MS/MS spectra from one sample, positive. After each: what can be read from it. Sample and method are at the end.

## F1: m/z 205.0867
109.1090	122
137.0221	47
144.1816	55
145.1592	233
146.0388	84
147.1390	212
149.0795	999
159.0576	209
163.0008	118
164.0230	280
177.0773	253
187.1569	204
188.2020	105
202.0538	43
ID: The ion is C12H13O3+. This scan alone may not settle the call. Much of the strong signal is not assigned to this ion. Eluted at 1996 s.

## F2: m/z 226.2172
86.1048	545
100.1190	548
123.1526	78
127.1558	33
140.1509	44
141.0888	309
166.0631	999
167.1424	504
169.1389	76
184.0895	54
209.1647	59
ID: Tentative composition C14H28NO+. This scan alone may not settle the call. Eluted at 1982 s.

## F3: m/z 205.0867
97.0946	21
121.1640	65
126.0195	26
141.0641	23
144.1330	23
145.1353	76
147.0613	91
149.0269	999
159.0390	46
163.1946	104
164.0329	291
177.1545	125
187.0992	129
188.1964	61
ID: Tentative composition C12H13O3+. This scan alone may not settle the call. Much of the strong signal is not assigned to this ion. Eluted at 1860 s.

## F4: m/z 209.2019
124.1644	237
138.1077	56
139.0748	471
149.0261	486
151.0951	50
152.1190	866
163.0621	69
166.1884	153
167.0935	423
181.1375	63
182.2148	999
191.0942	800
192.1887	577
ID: Tentative composition C13H25N2+. This scan alone may not settle the call. Eluted at 1878 s.

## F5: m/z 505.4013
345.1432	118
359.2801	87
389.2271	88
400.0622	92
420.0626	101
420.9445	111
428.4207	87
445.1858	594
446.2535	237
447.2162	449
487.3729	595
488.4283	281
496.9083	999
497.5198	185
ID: Tentative composition C30H53N2O4+. This scan alone may not settle the call. Eluted at 2009 s.

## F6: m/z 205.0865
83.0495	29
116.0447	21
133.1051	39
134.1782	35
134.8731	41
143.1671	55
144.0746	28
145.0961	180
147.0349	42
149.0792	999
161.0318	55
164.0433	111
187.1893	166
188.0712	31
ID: Tentative composition C12H13O3+. This scan alone may not settle the call. Much of the strong signal is not assigned to this ion. Eluted at 2041 s.

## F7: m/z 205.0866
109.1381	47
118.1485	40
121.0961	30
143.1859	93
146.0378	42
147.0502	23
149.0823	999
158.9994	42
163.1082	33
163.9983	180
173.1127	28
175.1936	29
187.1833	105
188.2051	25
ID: Tentative composition C12H13O3+. This scan alone may not settle the call. Much of the strong signal is not assigned to this ion. Eluted at 1882 s.

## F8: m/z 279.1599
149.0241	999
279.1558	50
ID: C16H23O4+; most likely C16H22O4 as [M+H]+. No structure assigned. Likely class: Benzene and substituted derivatives. Eluted at 1989 s.
Ranked candidates for C16H22O4 [M+H]+: Diisobutyl phthalate, CC(C)COC(=O)c1ccccc1C(=O)OCC(C)C: 0.30; Dibutyl phthalate, CCCCOC(=O)c1ccccc1C(=O)OCCCC: 0.07; Octyl hydrogen phthalate, CCCCCCCCOC(=O)c1ccccc1C(=O)O: 0.06; something else: 0.57
Fragment ions: 149.0241 C8H5O3+

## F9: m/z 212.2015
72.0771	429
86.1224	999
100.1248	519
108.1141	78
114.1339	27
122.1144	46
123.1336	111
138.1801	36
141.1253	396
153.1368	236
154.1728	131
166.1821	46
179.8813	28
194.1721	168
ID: Tentative composition C13H26NO+. Eluted at 1927 s.

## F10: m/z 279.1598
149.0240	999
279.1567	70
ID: Tentatively Dibutyl phthalate, CCCCOC(=O)c1ccccc1C(=O)OCCCC or a related isomer (C16H22O4, [M+H]+). Eluted at 1887 s.
Ranked candidates for C16H22O4 [M+H]+: Dibutyl phthalate, CCCCOC(=O)c1ccccc1C(=O)OCCCC: 0.36; Octyl hydrogen phthalate, CCCCCCCCOC(=O)c1ccccc1C(=O)O: 0.07; Diisobutyl phthalate, CC(C)COC(=O)c1ccccc1C(=O)OCC(C)C: 0.06; something else: 0.51
Fragment ions: 149.0240 C8H5O3+

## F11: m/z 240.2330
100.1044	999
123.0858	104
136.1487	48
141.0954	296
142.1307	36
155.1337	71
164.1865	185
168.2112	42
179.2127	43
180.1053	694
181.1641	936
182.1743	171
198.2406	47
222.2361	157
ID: Tentative composition C15H30NO+. This scan alone may not settle the call. Eluted at 1980 s.

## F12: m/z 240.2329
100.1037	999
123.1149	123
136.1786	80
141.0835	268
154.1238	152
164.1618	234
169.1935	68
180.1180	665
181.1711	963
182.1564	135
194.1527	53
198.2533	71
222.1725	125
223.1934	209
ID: Tentative composition C15H30NO+. This scan alone may not settle the call. Eluted at 1878 s.

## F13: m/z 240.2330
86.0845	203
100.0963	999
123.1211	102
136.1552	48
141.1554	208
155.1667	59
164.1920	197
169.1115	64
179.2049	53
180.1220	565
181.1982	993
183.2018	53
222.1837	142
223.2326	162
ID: Tentative composition C15H30NO+. This scan alone may not settle the call. Eluted at 2014 s.

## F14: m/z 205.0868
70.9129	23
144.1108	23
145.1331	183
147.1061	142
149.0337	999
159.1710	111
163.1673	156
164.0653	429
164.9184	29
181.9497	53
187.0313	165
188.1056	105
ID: The ion is C12H13O3+. This scan alone may not settle the call. Much of the strong signal is not assigned to this ion. Eluted at 1916 s.

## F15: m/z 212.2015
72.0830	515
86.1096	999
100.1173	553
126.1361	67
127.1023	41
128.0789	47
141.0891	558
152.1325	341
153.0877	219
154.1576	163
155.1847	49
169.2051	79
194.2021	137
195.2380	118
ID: Tentative composition C13H26NO+. Eluted at 1983 s.

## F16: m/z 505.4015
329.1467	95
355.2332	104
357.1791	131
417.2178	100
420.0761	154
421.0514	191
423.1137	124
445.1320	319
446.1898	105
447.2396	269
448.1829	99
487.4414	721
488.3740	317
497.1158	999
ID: Tentative composition C30H53N2O4+. This scan alone may not settle the call. Eluted at 1930 s.

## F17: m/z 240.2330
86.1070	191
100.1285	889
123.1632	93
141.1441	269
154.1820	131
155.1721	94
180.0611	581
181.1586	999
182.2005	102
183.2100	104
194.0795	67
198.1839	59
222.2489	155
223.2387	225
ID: Tentative composition C15H30NO+. Eluted at 2036 s.

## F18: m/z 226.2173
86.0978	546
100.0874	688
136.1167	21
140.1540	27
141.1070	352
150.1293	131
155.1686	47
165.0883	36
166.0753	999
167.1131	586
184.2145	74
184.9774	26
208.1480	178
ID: Tentative composition C14H28NO+. This scan alone may not settle the call. Eluted at 1925 s.

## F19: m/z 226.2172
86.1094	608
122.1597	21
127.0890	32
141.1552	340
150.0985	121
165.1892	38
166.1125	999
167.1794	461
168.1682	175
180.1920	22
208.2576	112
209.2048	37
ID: Tentative composition C14H28NO+. Eluted at 1948 s.

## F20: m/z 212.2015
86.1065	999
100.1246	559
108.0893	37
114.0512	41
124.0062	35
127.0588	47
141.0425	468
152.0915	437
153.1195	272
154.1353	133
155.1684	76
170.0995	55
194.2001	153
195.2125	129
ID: Tentative composition C13H26NO+. Eluted at 1904 s.

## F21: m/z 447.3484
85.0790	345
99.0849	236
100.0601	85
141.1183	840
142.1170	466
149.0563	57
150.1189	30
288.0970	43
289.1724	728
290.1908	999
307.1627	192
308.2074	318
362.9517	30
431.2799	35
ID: Tentative composition C28H47O4+. This scan alone may not settle the call. Much of the strong signal is not assigned to this ion. Eluted at 1926 s.

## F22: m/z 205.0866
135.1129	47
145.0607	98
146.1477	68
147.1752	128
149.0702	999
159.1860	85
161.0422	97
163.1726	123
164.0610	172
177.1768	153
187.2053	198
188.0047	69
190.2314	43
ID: The ion is C12H13O3+. This scan alone may not settle the call. Much of the strong signal is not assigned to this ion. Eluted at 1950 s.

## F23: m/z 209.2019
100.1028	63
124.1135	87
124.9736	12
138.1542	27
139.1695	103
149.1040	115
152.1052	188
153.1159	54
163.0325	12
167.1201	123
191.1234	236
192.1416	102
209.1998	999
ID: Tentative composition C13H25N2+. This scan alone may not settle the call. Eluted at 1934 s.

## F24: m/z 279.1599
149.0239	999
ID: C16H23O4+; most likely C16H22O4 as [M+H]+. No structure assigned. Eluted at 2035 s.
Ranked candidates for C16H22O4 [M+H]+: Dibutyl phthalate, CCCCOC(=O)c1ccccc1C(=O)OCCCC: 0.30; Diisobutyl phthalate, CC(C)COC(=O)c1ccccc1C(=O)OCC(C)C: 0.07; Octyl hydrogen phthalate, CCCCCCCCOC(=O)c1ccccc1C(=O)O: 0.07; something else: 0.56
Fragment ions: 149.0239 C8H5O3+

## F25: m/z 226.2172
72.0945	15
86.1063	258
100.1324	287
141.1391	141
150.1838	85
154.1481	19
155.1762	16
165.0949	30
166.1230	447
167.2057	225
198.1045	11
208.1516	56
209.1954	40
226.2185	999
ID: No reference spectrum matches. No formula scored well. Eluted at 2039 s.

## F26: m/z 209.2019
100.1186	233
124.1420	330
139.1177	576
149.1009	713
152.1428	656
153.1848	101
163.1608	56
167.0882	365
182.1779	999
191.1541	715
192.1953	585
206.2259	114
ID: Likely siloxane background ion. This scan alone may not settle the call. Eluted at 1991 s.

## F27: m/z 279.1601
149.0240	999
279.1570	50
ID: C16H23O4+; most likely C16H22O4 as [M+H]+. No structure assigned. Eluted at 1943 s.
Ranked candidates for C16H22O4 [M+H]+: Dibutyl phthalate, CCCCOC(=O)c1ccccc1C(=O)OCCCC: 0.35; Diisobutyl phthalate, CC(C)COC(=O)c1ccccc1C(=O)OCC(C)C: 0.08; Octyl hydrogen phthalate, CCCCCCCCOC(=O)c1ccccc1C(=O)O: 0.06; 2-Methyl butyl propyl phthalate, CCCOC(=O)c1ccccc1C(=O)OCC(C)CC: 0.03; something else: 0.48
Fragment ions: 149.0240 C8H5O3+; 279.1570 C16H23O4+ (precursor)

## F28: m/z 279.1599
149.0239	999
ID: C16H23O4+; most likely C16H22O4 as [M+H]+. No structure assigned. Eluted at 1909 s.
Ranked candidates for C16H22O4 [M+H]+: Dibutyl phthalate, CCCCOC(=O)c1ccccc1C(=O)OCCCC: 0.30; Diisobutyl phthalate, CC(C)COC(=O)c1ccccc1C(=O)OCC(C)C: 0.07; Octyl hydrogen phthalate, CCCCCCCCOC(=O)c1ccccc1C(=O)O: 0.07; something else: 0.56
Fragment ions: 149.0239 C8H5O3+

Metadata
Instrument: LTQ Velos ETD
Run type: pooled QC
Method: lipidomics LC-MS/MS positive mode
Study: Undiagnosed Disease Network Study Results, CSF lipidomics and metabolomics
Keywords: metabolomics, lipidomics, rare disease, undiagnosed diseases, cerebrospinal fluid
